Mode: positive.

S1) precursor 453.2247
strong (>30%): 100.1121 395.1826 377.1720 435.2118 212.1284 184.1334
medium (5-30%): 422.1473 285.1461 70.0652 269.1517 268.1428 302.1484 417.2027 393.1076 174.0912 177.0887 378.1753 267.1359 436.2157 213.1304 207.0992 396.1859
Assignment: Precursor loses 2 H2O to 417.2027. Low-mass fragments fit 100.1121 C6H14N+, 70.0652 C4H8N+. Often a marker: 70.0652 (proline immonium); isomers are possible. Formula: undetermined. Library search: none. Observed at 4.7 min.

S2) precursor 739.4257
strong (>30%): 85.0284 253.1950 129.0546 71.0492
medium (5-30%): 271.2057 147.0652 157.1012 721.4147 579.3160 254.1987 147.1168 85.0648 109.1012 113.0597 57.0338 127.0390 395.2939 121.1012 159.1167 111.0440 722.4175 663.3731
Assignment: Tentatively CC1OC(OC2C(OC3CCC4(C)C(=CCC5C4CCC4(C)C5CC5OC6(CCC(CO)CO6)C(C)C54)C3)OC(CO)C(O)C2O)C(O)C(O)C1O or a related isomer (C39H62O13, [M+H]+). Confidence 0.52. Observed at 4.6 min.
Peaks:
- 57.0338: C3H5O+
- 71.0492: C4H7O+
- 85.0284: C4H5O2+
- 85.0648: C5H9O+
- 109.1012: C8H13+
- 111.0440: C6H7O2+
- 113.0597: C6H9O2+
- 121.1012: C9H13+
- 127.0390: C6H7O3+
- 129.0546: C6H9O3+
- 147.0652: C6H11O4+
- 147.1168: C11H15+
- 157.1012: C12H13+
- 159.1167: C12H15+
- 253.1950: C19H25+
- 271.2057: C19H27O+
- 395.2939: C27H39O2+
- 579.3160: C31H47O10+ (loss of C8H16O3)
- 663.3731: C36H55O11+ (loss of C3H8O2)
- 721.4147: C39H61O12+ (loss of H2O)

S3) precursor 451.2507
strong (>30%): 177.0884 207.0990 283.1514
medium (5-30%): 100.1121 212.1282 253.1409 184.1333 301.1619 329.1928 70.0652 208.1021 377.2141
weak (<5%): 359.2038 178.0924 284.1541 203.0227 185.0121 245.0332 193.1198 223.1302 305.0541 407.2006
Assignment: Low-mass fragments fit 100.1121 C6H14N+, 70.0652 C4H8N+. Formula: undetermined. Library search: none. Observed at 4.7 min.

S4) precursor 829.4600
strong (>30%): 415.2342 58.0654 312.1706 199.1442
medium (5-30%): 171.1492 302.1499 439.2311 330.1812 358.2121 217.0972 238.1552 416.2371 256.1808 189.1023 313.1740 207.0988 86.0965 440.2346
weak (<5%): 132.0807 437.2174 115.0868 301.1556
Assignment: Best ion formula, uncertain: C44H61N8O8+. Confidence 0.81. Observed at 4.6 min.
Peaks:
- 58.0654: C3H8N+
- 86.0965: C5H12N+
- 115.0868: C5H11N2O+
- 132.0807: C9H10N+
- 171.1492: C9H19N2O+
- 189.1023: C11H13N2O+
- 199.1442: C10H19N2O2+
- 207.0988: C8H11N6O+
- 217.0972: C12H13N2O2+
- 238.1552: C12H20N3O2+
- 256.1808: C16H22N3+
- 301.1556: C17H21N2O3+
- 302.1499: C16H20N3O3+
- 312.1706: C18H22N3O2+
- 330.1812: C18H24N3O3+
- 358.2121: C20H28N3O3+

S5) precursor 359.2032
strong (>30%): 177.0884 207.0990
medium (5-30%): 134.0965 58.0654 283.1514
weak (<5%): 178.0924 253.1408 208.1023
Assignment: Composition C14H27N6O5+; not identified further. Likely class: Organonitrogen compounds. Confidence 0.97. Observed at 4.6 min.
Possible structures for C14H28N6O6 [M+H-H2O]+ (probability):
- COCN(CO)c1nc(N(COC)COC)nc(N(COC)COC)n1, p=30%
- not listed, p=70%
Peaks:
- 58.0654: C3H8N+
- 134.0965: C9H12N+
- 177.0884: C7H9N6+ (loss of C7H18O5)
- 283.1514: C11H19N6O3+ (loss of C3H8O2)

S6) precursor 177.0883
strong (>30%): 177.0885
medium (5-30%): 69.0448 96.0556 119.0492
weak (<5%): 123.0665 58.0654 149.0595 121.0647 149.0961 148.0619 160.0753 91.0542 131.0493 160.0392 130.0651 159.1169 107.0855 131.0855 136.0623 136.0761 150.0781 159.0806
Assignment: Best ion formula, uncertain: C7H9N6+. Confidence 0.81. Observed at 4.5 min.
Peaks:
- 69.0448: C3H5N2+ (loss of C4H4N4)
- 96.0556: C4H6N3+ (loss of C3H3N3)
- 123.0665: C5H7N4+ (loss of C2H2N2)
- 136.0623: C5H6N5+ (loss of C2H3N)
- 148.0619: C6H6N5+ (loss of CH3N)
- 150.0781: C6H8N5+ (loss of HCN)
- 177.0885: precursor

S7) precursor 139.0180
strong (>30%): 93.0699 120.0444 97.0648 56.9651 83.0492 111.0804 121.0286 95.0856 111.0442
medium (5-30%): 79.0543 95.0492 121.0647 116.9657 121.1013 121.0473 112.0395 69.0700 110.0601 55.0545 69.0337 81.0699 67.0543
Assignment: Likely calcium adduct ion: CaC4H7N2O+. A better scan would help confirm this. Confidence 0.77. Observed at 4.8 min.

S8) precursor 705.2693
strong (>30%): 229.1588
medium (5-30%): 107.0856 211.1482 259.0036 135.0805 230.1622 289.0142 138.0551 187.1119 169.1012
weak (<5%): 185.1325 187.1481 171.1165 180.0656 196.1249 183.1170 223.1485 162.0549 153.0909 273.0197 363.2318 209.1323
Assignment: Low-mass fragments fit 169.1012 C13H13+, 138.0551 C7H8NO2+, 135.0805 C9H11O+, 107.0856 C8H11+. Formula candidates: C34H45N2O12S+, score 0.19. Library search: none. Observed at 4.7 min.

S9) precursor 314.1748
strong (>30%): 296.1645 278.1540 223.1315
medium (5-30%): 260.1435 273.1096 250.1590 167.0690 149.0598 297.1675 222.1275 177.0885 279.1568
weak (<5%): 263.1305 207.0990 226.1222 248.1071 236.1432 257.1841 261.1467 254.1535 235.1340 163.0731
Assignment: Precursor loses H2O to 296.1645, 2 H2O to 278.1540, 3 H2O to 260.1435, CH2O2 + H2O to 250.1590. Formula: undetermined. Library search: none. Observed at 4.6 min.

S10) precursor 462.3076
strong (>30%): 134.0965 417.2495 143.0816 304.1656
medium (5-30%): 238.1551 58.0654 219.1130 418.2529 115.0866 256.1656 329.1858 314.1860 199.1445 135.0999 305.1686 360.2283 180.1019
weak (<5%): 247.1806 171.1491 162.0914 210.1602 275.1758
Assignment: Precursor loses C2H7N to 417.2495. Low-mass fragments fit 143.0816 C6H11N2O2+, 134.0965 C9H12N+, 115.0866 C5H11N2O+, 58.0654 C3H8N+. Formula candidates: C24H40N5O4+, score 0.34. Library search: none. Observed at 4.6 min.

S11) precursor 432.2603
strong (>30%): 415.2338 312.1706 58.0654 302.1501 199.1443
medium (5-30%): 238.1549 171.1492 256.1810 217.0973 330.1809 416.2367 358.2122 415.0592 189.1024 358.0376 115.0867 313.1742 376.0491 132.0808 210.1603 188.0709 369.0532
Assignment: Tentatively Tentoxin, CC(C)CC1NC(=O)C(C)N(C)C(=O)CNC(=O)C(=Cc2ccccc2)N(C)C1=O or a related isomer (C22H30N4O4, [M+NH4]+). Likely class: Carboxylic acids and derivatives. Confidence 0.66. Observed at 4.6 min.
Possible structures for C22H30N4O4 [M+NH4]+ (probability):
- Tentoxin, CC(C)CC1NC(=O)C(C)N(C)C(=O)CNC(=O)C(=Cc2ccccc2)N(C)C1=O, p=66%
- not listed, p=34%
Peaks:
- 58.0654: C3H8N+
- 115.0867: C5H11N2O+
- 132.0808: C9H10N+
- 171.1492: C9H19N2O+
- 188.0709: C11H10NO2+
- 189.1024: C11H13N2O+
- 199.1443: C10H19N2O2+
- 210.1603: C11H20N3O+
- 217.0973: C12H13N2O2+
- 238.1549: C12H20N3O2+ (loss of C10H14N2O2)
- 256.1810: C16H22N3+ (loss of C6H12N2O4)
- 302.1501: C16H20N3O3+ (loss of C6H14N2O)
- 312.1706: C18H22N3O2+ (loss of C4H12N2O2)
- 330.1809: C18H24N3O3+ (loss of C4H10N2O)
- 358.2122: C20H28N3O3+ (loss of C2H6N2O)
- 415.2338: C22H31N4O4+ (loss of NH3)

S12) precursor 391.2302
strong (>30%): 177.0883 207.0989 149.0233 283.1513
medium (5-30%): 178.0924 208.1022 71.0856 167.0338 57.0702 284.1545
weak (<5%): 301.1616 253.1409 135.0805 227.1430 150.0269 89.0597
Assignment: Likely Hexa(methoxymethyl)melamine, COCN(COC)c1nc(N(COC)COC)nc(N(COC)COC)n1 (C15H30N6O6, [M+H]+). Confidence 0.77. Observed at 4.5 min.
Possible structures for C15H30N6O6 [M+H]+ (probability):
- Hexa(methoxymethyl)melamine, COCN(COC)c1nc(N(COC)COC)nc(N(COC)COC)n1, p=77%
- not listed, p=23%
Peaks:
- 57.0702: C4H9+
- 71.0856: C5H11+
- 149.0233: C8H5O3+
- 167.0338: C8H7O4+
- 177.0883: C7H9N6+
- 207.0989: C8H11N6O+ (loss of C7H20O5)
- 301.1616: C11H21N6O4+ (loss of C4H10O2)

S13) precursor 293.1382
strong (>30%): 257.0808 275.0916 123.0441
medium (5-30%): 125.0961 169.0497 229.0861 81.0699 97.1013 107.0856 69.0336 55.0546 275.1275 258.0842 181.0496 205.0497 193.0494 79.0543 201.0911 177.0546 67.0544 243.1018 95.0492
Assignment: Composition C16H21O5+; not identified further. Confidence 1.00. Observed at 4.6 min.
Peaks:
- 55.0546: C4H7+
- 67.0544: C5H7+
- 69.0336: C4H5O+
- 79.0543: C6H7+
- 81.0699: C6H9+
- 95.0492: C6H7O+ (loss of C10H14O4)
- 97.1013: C7H13+ (loss of C9H8O5)
- 107.0856: C8H11+ (loss of C8H10O5)
- 123.0441: C7H7O2+ (loss of C9H14O3)
- 125.0961: C8H13O+ (loss of C8H8O4)
- 169.0497: C8H9O4+ (loss of C8H12O)
- 177.0546: C10H9O3+ (loss of C6H12O2)
- 181.0496: C9H9O4+ (loss of C7H12O)
- 193.0494: C10H9O4+ (loss of C6H12O)
- 201.0911: C13H13O2+ (loss of C3H8O3)
- 205.0497: C11H9O4+ (loss of C5H12O)
- 229.0861: C14H13O3+ (loss of C2H8O2)
- 243.1018: C15H15O3+ (loss of CH6O2)
- 275.1275: C16H19O4+ (loss of H2O)

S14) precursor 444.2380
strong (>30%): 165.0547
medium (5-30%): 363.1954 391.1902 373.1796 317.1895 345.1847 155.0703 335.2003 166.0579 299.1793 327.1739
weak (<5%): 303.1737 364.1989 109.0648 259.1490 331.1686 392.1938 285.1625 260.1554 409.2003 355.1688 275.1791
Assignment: Best ion formula, uncertain: C25H34NO6+. Confidence 0.83. Observed at 4.7 min.
Peaks:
- 109.0648: C7H9O+
- 155.0703: C8H11O3+
- 165.0547: C9H9O3+
- 299.1793: C23H23+ (loss of C2H11NO6)
- 303.1737: C22H23O+ (loss of C3H11NO5)
- 317.1895: C23H25O+ (loss of C2H9NO5)
- 327.1739: C24H23O+ (loss of CH11NO5)
- 335.2003: C23H27O2+ (loss of C2H7NO4)
- 345.1847: C24H25O2+ (loss of CH9NO4)
- 363.1954: C24H27O3+ (loss of CH7NO3)
- 373.1796: C25H25O3+ (loss of H9NO3)
- 391.1902: C25H27O4+ (loss of 2 H2O + NH3)

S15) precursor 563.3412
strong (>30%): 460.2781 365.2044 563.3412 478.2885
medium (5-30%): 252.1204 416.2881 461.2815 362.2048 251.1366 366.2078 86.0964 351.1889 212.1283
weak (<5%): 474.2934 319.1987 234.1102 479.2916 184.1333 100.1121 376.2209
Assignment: C27H48N4NaO7+; most likely C27H48N4O7 as [M+Na]+. No structure assigned. Confidence 0.81. Observed at 4.6 min.
Peaks:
- 86.0964: C5H12N+
- 212.1283: C11H18NO3+
- 251.1366: C11H20N2NaO3+
- 252.1204: C11H19NNaO4+
- 362.2048: C17H29N3NaO4+
- 416.2881: C22H39N3NaO3+ (loss of C5H9NO4)
- 460.2781: C23H39N3NaO5+ (loss of C4H9NO2)
- 474.2934: C24H41N3NaO5+ (loss of C3H7NO2)
- 478.2885: C23H41N3NaO6+ (loss of C4H7NO)
- 563.3412: precursor

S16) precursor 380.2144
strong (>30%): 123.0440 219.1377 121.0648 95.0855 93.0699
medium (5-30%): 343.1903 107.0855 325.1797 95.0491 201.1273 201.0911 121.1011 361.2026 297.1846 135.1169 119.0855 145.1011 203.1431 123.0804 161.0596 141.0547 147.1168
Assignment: Best ion formula, uncertain: C21H31O6+. What was isolated is the M+1 isotope of that ion. Confidence 0.73. Observed at 4.6 min.

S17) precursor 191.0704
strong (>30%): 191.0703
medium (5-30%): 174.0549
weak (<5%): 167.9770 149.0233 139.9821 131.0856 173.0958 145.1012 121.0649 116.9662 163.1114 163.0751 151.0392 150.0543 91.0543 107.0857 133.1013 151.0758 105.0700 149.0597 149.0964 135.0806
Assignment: Composition C11H11O3+; not identified further. May be an in-source fragment. Observed at 4.6 min.

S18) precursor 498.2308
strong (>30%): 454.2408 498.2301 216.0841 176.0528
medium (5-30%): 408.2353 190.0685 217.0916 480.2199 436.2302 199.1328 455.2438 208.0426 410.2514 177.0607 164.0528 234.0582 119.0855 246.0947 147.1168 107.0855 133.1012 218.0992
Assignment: Precursor loses H2O to 480.2199, CO2 to 454.2408. Formula candidates: C28H36NO5S+, score 0.87. Under C28H36NO5S+: fragment formulas: 480.2199 C28H34NO4S+, 454.2408 C27H36NO3S+, 436.2302 C27H34NO2S+, 410.2514 C26H36NOS+, 408.2353 C26H34NOS+, 246.0947 C14H16NOS+, 234.0582 C12H12NO2S+, 218.0992 C13H16NS+, 216.0841 C13H14NS+, 208.0426 C10H10NO2S+, 199.1328 C11H19O3+, 190.0685 C11H12NS+, 176.0528 C10H10NS+, 164.0528 C9H10NS+, 147.1168 C11H15+, 133.1012 C10H13+, 119.0855 C9H11+, 107.0855 C8H11+. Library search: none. Observed at 4.5 min.

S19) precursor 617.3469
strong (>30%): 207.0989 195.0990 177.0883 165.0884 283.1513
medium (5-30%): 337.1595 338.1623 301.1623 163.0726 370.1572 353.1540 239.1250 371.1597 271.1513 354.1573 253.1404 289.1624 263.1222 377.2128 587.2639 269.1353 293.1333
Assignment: Best ion formula, uncertain: C23H45N12O8+. Confidence 0.60. Observed at 4.7 min.
Possible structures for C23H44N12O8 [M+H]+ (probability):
- COCN(COC)c1nc(NCNc2nc(N(COC)COC)nc(N(COC)COC)n2)nc(N(COC)COC)n1, p=21%
- not listed, p=79%
Peaks:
- 163.0726: C6H7N6+
- 165.0884: C6H9N6+
- 177.0883: C7H9N6+
- 195.0990: C7H11N6O+
- 207.0989: C8H11N6O+
- 239.1250: C9H15N6O2+
- 271.1513: C10H19N6O3+
- 283.1513: C11H19N6O3+
- 338.1623: C18H20N5O2+

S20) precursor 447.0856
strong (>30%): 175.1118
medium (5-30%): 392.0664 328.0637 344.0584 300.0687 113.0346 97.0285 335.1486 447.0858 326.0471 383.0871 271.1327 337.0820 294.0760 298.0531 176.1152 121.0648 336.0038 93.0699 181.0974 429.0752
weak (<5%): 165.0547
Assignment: C20H19N2O8S+; most likely C20H18N2O8S as [M+H]+. No structure assigned. A better scan would help confirm this. Confidence 0.84. Observed at 4.7 min.
Peaks:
- 93.0699: C7H9+
- 97.0285: C5H5O2+
- 113.0346: C4H5N2O2+
- 121.0648: C8H9O+
- 165.0547: C9H9O3+
- 175.1118: C12H15O+
- 181.0974: C9H13N2O2+
- 271.1327: C17H19O3+ (loss of C3N2O5S)
- 294.0760: C17H12NO4+ (loss of C3H7NO4S)
- 298.0531: C16H12NO3S+ (loss of C4H7NO5)
- 300.0687: C16H14NO3S+ (loss of C4H5NO5)
- 326.0471: C17H12NO4S+ (loss of C3H7NO4)
- 328.0637: C17H14NO4S+ (loss of C3H5NO4)
- 337.0820: C18H13N2O5+ (loss of C2H6O3S)
- 344.0584: C17H14NO5S+ (loss of C3H5NO3)
- 383.0871: C19H15N2O7+ (loss of CH4OS)
- 392.0664: C17H16N2O7S+•
- 429.0752: C20H17N2O7S+ (loss of H2O)
- 447.0858: precursor

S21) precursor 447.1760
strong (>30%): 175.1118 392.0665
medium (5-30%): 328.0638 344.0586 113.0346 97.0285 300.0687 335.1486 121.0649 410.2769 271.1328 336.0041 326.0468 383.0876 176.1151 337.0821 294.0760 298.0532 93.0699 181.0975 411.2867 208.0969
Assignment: Low-mass fragments fit 121.0649 C8H9O+, 113.0346 C4H5N2O2+, 97.0285 C5H5O2+, 93.0699 C7H9+. Formula: undetermined. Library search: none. Observed at 4.7 min.

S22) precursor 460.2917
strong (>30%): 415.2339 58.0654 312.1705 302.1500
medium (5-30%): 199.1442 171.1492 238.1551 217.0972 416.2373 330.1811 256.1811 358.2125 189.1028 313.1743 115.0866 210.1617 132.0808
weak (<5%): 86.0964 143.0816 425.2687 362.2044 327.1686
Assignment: Precursor loses C2H7N to 415.2339. Low-mass fragments fit 171.1492 C9H19N2O+, 132.0808 C9H10N+, 115.0866 C5H11N2O+, 58.0654 C3H8N+. Formula candidates: C24H38N5O4+, score 0.19. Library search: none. Observed at 4.6 min.

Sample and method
Species: Alternaria
Acquired on: Q Exactive
Study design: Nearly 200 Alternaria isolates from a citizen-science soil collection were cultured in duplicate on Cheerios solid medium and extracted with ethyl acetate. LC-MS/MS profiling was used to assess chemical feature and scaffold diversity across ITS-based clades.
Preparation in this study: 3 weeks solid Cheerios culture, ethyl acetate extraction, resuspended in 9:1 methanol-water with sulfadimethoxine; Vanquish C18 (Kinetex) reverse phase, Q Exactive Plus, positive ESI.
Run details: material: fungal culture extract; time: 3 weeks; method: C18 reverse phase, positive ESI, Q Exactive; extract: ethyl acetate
Study: Chemical and Genetic Fungal Diversity
MassIVE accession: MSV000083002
